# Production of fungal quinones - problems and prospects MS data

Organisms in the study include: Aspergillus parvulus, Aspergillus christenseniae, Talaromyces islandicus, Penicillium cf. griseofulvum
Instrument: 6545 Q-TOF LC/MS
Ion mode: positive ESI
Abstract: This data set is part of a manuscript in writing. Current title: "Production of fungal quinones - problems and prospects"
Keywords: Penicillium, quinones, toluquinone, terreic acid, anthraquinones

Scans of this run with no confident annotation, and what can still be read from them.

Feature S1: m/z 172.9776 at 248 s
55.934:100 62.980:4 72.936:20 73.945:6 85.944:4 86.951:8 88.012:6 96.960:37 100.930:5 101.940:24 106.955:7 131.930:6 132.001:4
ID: Reads as inorganic or metal-containing ion.

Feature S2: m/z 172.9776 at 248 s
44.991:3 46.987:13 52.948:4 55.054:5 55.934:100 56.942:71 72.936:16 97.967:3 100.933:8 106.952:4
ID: Reads as inorganic or metal-containing ion.

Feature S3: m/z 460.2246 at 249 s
43.017:7[C2H3O+] 72.064:6 79.054:18[C6H7+] 86.096:4 96.080:5[C6H10N+] 103.054:11[C8H7+] 105.069:17[C8H9+] 106.064:57[C7H8N+] 107.049:92[C7H7O+] 131.049:100[C9H7O+] 148.075:20[C9H10NO+] 149.060:15[C9H9O2+] 150.054:9[C8H8NO2+] 193.102:7[C15H13+] 200.962:7 201.099:5
ID: Ion formula probably C27H30N3O4+.

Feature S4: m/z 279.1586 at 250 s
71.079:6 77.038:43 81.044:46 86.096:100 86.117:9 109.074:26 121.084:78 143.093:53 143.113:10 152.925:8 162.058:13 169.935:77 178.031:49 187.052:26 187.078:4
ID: Low-mass fragments fit 121.084 C5H13O3+, 86.096 C5H12N+, 77.038 C6H5+.

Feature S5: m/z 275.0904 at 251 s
77.039:23[C6H5+] 77.051:4 152.016:18 159.115:34 165.015:100[C6H6NaO4+] 169.084:21 198.928:59 216.944:12 217.959:6 238.920:19
ID: Ion formula probably C13H16NaO5+. A better scan would help confirm this.

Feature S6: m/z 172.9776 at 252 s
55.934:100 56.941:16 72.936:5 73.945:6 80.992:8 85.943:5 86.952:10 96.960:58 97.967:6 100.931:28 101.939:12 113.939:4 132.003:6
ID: Reads as inorganic or metal-containing ion.

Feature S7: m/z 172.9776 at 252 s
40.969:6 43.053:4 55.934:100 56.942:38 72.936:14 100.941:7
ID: Reads as inorganic or metal-containing ion.

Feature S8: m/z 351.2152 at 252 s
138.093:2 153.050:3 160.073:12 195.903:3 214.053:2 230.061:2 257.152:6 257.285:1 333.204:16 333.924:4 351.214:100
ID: Neutral losses: H2O to 333.204. Ranked ion formulas (unconfirmed): C20H31O5+ (score 0.56, explains 48%). Top candidate: [M+H]+ of C20H30O5. If C20H31O5+: assigned ions: 333.204 C20H29O4+, 257.152 C17H21O2+.

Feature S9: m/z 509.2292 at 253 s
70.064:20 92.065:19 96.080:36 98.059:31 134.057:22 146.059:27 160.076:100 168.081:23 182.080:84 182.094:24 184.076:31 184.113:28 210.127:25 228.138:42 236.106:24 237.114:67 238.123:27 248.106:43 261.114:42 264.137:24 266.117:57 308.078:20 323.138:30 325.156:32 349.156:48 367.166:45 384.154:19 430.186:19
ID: Low-mass fragments fit 70.064 C4H8N+.

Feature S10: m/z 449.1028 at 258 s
55.017:20[C3H3O+] 55.055:15[C4H7+] 79.054:31[C6H7+] 85.010:27[C4H5S+] 97.011:45[C5H5S+] 119.048:19[C8H7O+] 121.064:19[C8H9O+] 126.012:22 149.057:16[C4H9N2O4+] 150.013:31 161.005:46[C9H5OS+] 162.028:17 164.015:22[C8H6NOS+] 167.069:32[C9H11O3+] 177.000:53[C9H5O2S+] 178.050:19[C9H8NO3+] 179.070:16[C10H11O3+] 192.066:100[C10H10NO3+] 194.083:21 216.065:17[C12H10NO3+] 217.065:22 220.061:28 221.068:20[C14H9N2O+] 222.075:23[C11H12NO4+] 232.058:16[C12H10NO4+] 233.031:38[C5H13O8S+] 233.091:18[C12H13N2O3+] 278.084:16
ID: Likely formula C20H20N2O8S ([M+H]+, ion C20H21N2O8S+). A better scan would help confirm this.
Structure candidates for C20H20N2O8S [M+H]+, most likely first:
- 0.26 Aspergillazine A, COc1ccc2cc(NC(=O)C34CC5(O)C(C=CC(O)C5ON3)S4)c(=O)oc2c1OC
- 0.10 COc1ccc2cc(NC(=O)C3=NOC4C(O)C=CC(S)C4(O)C3)c(=O)oc2c1OC
- 0.64 none of these

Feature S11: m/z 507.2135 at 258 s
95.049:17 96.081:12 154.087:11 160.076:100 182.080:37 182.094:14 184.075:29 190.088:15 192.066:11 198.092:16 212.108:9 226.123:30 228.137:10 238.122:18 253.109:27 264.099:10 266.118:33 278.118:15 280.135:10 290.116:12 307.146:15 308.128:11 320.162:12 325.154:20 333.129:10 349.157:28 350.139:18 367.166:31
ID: Low-mass fragments fit 96.081 C6H10N+.

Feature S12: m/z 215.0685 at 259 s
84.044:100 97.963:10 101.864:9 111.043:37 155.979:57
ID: Ion formula probably C6H16O6P+. A better scan would help confirm this. Much of the strong signal is not assigned to this ion.

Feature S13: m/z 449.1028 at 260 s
71.989:22[C2H2NS+] 97.010:42[C5H5S+] 163.037:20[C9H7O3+] 166.032:21 166.087:24[C9H12NO2+] 171.100:27[C9H15O3+] 176.032:24[C9H6NO3+] 177.039:28[C6H9O6+] 193.074:15[C13H9N2+] 197.114:30 221.068:22 241.132:36[C15H17N2O+] 248.057:58 261.085:26[C13H13N2O4+] 268.023:15 272.054:20 279.127:19 290.089:17 307.090:23 320.044:19[C11H14NO8S+] 340.079:28[C18H14NO6+] 352.062:16[C19H14NO4S+] 381.065:22[C17H17O8S+] 386.080:16 399.075:20 413.081:20[C20H17N2O6S+] 431.089:41[C20H19N2O7S+] 449.100:100[precursor]
ID: Likely formula C20H20N2O8S ([M+H]+, ion C20H21N2O8S+). A better scan would help confirm this.
Structure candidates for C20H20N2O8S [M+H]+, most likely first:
- 0.26 Aspergillazine A, COc1ccc2cc(NC(=O)C34CC5(O)C(C=CC(O)C5ON3)S4)c(=O)oc2c1OC
- 0.10 COc1ccc2cc(NC(=O)C3=NOC4C(O)C=CC(S)C4(O)C3)c(=O)oc2c1OC
- 0.64 none of these

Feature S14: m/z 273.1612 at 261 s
56.964:13 69.069:83[C5H9+] 77.037:5[C6H5+] 80.056:4 125.070:6[C6H9N2O+] 130.065:27[C9H8N+] 135.044:5[C8H7O2+] 143.073:6 144.080:18[C10H10N+] 146.060:100[C9H8NO+] 147.013:8 156.082:5 180.080:9[C13H10N+] 182.882:7 188.070:51[C11H10NO2+] 191.002:15 192.991:7 196.109:18 200.071:8[C12H10NO2+] 209.014:6 211.001:17 212.110:4 213.139:4 214.122:32[C14H16NO+] 217.953:9 227.034:5 254.989:18 256.133:42[C16H18NO2+]
ID: Likely formula C16H20N2O2 ([M+H]+, ion C16H21N2O2+). Likely class: Indoles and derivatives.
Structure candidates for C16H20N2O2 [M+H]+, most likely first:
- 0.05 2-amino-3-[1-(3-methylbut-2-enyl)indol-3-yl]propanoic acid, CC(C)=CCn1cc(CC(N)C(=O)O)c2ccccc21
- 0.04 CC(C)=CCc1cccc2[nH]cc(CC(N)C(=O)O)c12
- 0.03 7-(3-methylbut-2-enyl)-tryptophan, CC(C)=CCc1cccc2c(CC(N)C(=O)O)c[nH]c12
- 0.03 R-n-dmat, C=CC(C)(C)n1cc(CC(N)C(=O)O)c2ccccc21
- 0.85 none of these

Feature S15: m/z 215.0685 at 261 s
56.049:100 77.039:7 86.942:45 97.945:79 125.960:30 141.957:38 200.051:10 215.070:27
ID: Ion formula probably C6H16O6P+. A better scan would help confirm this. Much of the strong signal is not assigned to this ion.

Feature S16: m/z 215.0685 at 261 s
43.017:95[C2H3O+] 51.940:29 55.017:100[C3H3O+] 55.038:5 55.934:42
ID: Ion formula probably C6H16O6P+. A better scan would help confirm this.
Structure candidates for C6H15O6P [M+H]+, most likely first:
- 0.34 2-(2-ethoxyethoxy)ethyl dihydrogen phosphate, CCOCCOCCOP(=O)(O)O
- 0.66 none of these

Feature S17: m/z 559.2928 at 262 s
105.069:100[C8H9+] 106.064:61[C7H8N+] 116.070:17[C5H10NO2+] 131.049:31[C9H7O+] 148.075:12[C9H10NO+] 189.102:35[C11H13N2O+] 190.086:23[C11H12NO2+] 206.118:39[C12H16NO2+] 207.114:6[C11H15N2O2+] 230.117:5[C14H16NO2+] 236.106:14[C16H14NO+] 248.128:54[C14H18NO3+] 265.155:99[C14H21N2O3+] 277.133:12[C18H17N2O+] 278.117:61[C18H16NO2+] 279.113:12[C17H15N2O2+] 291.135:8 295.144:12 321.123:28 337.155:73 338.157:6 395.195:16 408.229:5 425.187:5 438.202:20 454.233:67 542.264:12[C32H36N3O5+] 559.291:74[precursor]
ID: Likely formula C32H38N4O5 ([M+H]+, ion C32H39N4O5+).
Structure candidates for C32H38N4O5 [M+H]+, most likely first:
- 0.20 CC(C)C(NC(=O)CC(NC(=O)CC(NC(=O)CC(N)c1ccccc1)c1ccccc1)c1ccccc1)C(=O)O (in silico)
- 0.80 none of these

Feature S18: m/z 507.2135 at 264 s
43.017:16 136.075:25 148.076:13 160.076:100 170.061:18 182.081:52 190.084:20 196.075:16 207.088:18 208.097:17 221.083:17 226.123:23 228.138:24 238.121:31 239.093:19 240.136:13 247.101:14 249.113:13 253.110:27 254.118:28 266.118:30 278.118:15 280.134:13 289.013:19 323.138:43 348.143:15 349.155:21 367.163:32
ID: Low-mass fragments fit 43.017 C2H3O+.

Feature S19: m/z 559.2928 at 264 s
60.044:4 72.080:7[C4H10N+] 98.059:10[C5H8NO+] 105.069:100[C8H9+] 106.065:79[C7H8N+] 116.070:32[C5H10NO2+] 131.049:93[C9H7O+] 132.045:9[C8H6NO+] 148.076:22[C9H10NO+] 189.102:6[C11H13N2O+] 190.087:5[C11H12NO2+] 206.118:26[C12H16NO2+] 236.107:13[C16H14NO+] 278.118:6[C18H16NO2+] 279.112:8[C17H15N2O2+]
ID: Ion formula probably C32H39N4O5+.
